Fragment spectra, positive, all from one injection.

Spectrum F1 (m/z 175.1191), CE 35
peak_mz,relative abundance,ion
56.0153,97,
60.0566,489,
61.0613,104,
61.0911,96,
64.0168,98,
69.0289,116,
70.0660,695,C4H8N+
88.0224,115,
95.0610,861,C5H7N2+ loss of CH8N2O2
112.0875,114,C5H10N3+ loss of CH5NO2
115.0869,111,C5H11N2O+ loss of CH4N2O
116.0711,847,C5H10NO2+ loss of CH5N3
130.0323,155,
130.0980,163,C5H12N3O+ loss of CH3NO
132.0808,163,
132.8902,96,
158.0931,180,C6H12N3O2+ loss of NH3
175.1192,999,C6H15N4O2+ (precursor)
Call: Tentatively Arginine, NC(N)=NCCCC(N)C(=O)O (C6H14N4O2, [M+H]+). Class: Carboxylic acids and derivatives. (p = 0.66). Eluted at 15.7 min.
Candidates for C6H14N4O2 [M+H]+, with the chance of each: 66% Arginine, NC(N)=NCCCC(N)C(=O)O; 34% not listed

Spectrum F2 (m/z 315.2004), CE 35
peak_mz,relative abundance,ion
52.9725,57,
70.9304,60,
130.0654,68,C9H8N+
133.8372,62,
169.0950,999,C6H14N2NaO2+
181.8449,64,
201.1275,67,
212.0961,96,
227.7609,61,
265.3107,55,
270.8191,62,
272.7430,56,
290.2247,61,
Call: Ion formula C12H28N4NaO4+; adduct and structure open. A better scan would help confirm this. (p = 0.95). Eluted at 15.7 min.

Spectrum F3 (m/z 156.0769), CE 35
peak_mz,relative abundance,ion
59.9958,32,
72.0813,53,C4H10N+ loss of C2N2O2
85.0768,35,
95.0609,95,C5H7N2+ loss of CH3NO2
110.0717,999,C5H8N3+ loss of CH2O2
129.0657,37,
156.0769,226,C6H10N3O2+ (precursor)
Call: Tentatively histidine, NC(Cc1c[nH]cn1)C(=O)O or a related isomer (C6H9N3O2, [M+H]+). Class: Carboxylic acids and derivatives. (p = 0.64). Eluted at 15.7 min.
Candidates for C6H9N3O2 [M+H]+, with the chance of each: 46% histidine, NC(Cc1c[nH]cn1)C(=O)O; 54% not listed

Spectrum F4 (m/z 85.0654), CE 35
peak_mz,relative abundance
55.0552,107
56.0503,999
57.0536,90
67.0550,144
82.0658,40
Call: Low-mass fragments fit 67.0550 C5H7+. The spectrum may be mixed. Eluted at 15.7 min.

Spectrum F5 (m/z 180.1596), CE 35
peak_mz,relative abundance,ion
51.0107,285,
52.8965,289,
66.8892,318,
72.0562,323,
84.0815,414,C5H10N+ loss of C3H12O3
89.0603,999,C4H9O2+ loss of C4H13NO
101.0965,401,C6H13O+ loss of C2H9NO2
107.0706,410,C4H11O3+ loss of C4H11N
110.1143,345,
161.0130,350,
163.0390,507,
163.1335,367,C8H19O3+ loss of NH3
Call: Tentative composition C8H22NO3+. (p = 0.76). Eluted at 15.7 min.

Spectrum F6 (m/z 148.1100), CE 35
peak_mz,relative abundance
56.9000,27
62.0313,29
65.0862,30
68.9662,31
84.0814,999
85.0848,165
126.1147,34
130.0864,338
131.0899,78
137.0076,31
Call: Low-mass fragments fit 84.0814 C5H10N+. Commonly read as 84.0814 (lysine or pipecolate immonium), though other structures fit. The spectrum may be mixed. Eluted at 15.7 min.

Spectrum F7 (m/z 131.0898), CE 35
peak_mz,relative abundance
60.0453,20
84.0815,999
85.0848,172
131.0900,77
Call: Ion C6H12NO2+, likely [M+H]+ of C6H11NO2; structure open. What was isolated is the M+1 isotope of that ion. (p = 0.90). Eluted at 15.7 min.

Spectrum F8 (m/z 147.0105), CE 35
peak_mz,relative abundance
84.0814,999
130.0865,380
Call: Not annotated. The spectrum may be mixed. Eluted at 15.7 min.

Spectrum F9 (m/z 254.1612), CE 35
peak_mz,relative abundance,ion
125.0714,24,
167.1181,87,C9H15N2O+ loss of C2H5N3O
194.1291,172,C10H16N3O+ loss of CH4N2O
195.1131,999,C10H15N2O2+ loss of CH5N3
196.1167,38,
237.1348,53,C11H17N4O2+ loss of NH3
254.1614,750,C11H20N5O2+ (precursor)
Call: Tentatively Verpacamide A, NC(N)=NCCCC1NC(=O)C2CCCN2C1=O or a related isomer (C11H19N5O2, [M+H]+). Class: Carboxylic acids and derivatives. (p = 0.60). Eluted at 15.7 min.
Candidates for C11H19N5O2 [M+H]+, with the chance of each: 60% Verpacamide A, NC(N)=NCCCC1NC(=O)C2CCCN2C1=O; 40% not listed

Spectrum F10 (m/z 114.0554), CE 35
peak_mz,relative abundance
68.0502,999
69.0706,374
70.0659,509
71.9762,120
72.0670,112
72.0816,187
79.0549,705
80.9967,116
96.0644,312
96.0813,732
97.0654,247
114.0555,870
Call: Ion formula C5H8NO2+; adduct and structure open. Possibly formed in the source. The spectrum may be mixed. Eluted at 15.7 min.

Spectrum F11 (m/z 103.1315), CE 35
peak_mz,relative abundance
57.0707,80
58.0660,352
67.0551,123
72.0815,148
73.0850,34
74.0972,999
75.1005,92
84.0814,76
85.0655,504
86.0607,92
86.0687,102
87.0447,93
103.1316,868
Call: Ion C6H16N+, likely [M+H]+ of C6H15N; structure open. What was isolated is the M+1 isotope of that ion. (p = 0.76). Eluted at 15.7 min.

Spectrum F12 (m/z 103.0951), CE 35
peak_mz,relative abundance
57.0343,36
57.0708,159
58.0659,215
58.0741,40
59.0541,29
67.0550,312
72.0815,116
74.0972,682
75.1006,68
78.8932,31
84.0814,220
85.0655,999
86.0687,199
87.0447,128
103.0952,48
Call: Tentative composition C5H12NO+. What was isolated is the M+1 isotope of that ion. (p = 0.71) The spectrum may be mixed. Eluted at 15.7 min.

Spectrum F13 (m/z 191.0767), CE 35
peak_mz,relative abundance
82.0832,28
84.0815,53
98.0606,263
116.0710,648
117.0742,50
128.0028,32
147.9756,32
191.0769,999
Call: No confident match or formula. Eluted at 15.7 min.

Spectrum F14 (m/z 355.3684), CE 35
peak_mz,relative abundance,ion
69.0707,402,C5H9+
81.0704,223,C6H9+
83.0863,628,C6H11+
91.0581,460,
95.0862,345,C7H11+
97.1018,507,C7H13+
109.1018,320,C8H13+
111.0810,383,C7H11O+
121.1015,362,C9H13+
135.1172,387,C10H15+
149.1328,345,C11H17+
204.0198,419,
282.8656,225,
296.3310,236,
303.3050,334,
304.8738,768,
321.3163,292,
338.3422,999,C22H44NO+ loss of NH3
Call: Ion C22H47N2O+, likely [M+NH4]+ of C22H43NO; structure open. (p = 0.79). Eluted at 15.7 min.

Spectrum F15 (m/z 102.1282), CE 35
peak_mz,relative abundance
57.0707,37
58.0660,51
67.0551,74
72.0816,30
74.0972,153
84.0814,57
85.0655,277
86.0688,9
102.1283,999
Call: Ion formula C6H16N+; adduct and structure open. Eluted at 15.7 min.

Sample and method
Organism: Bacteroides fragilis
MS platform: Thermo Q-Exactive HF
Sample metadata: method: HILIC-HRMS; time: 24 h; treatment: 13C-labelled inulin tracer; strain: ATCC 25285; material: microbial cells; sample source: Bacteroides fragilis cells
Project: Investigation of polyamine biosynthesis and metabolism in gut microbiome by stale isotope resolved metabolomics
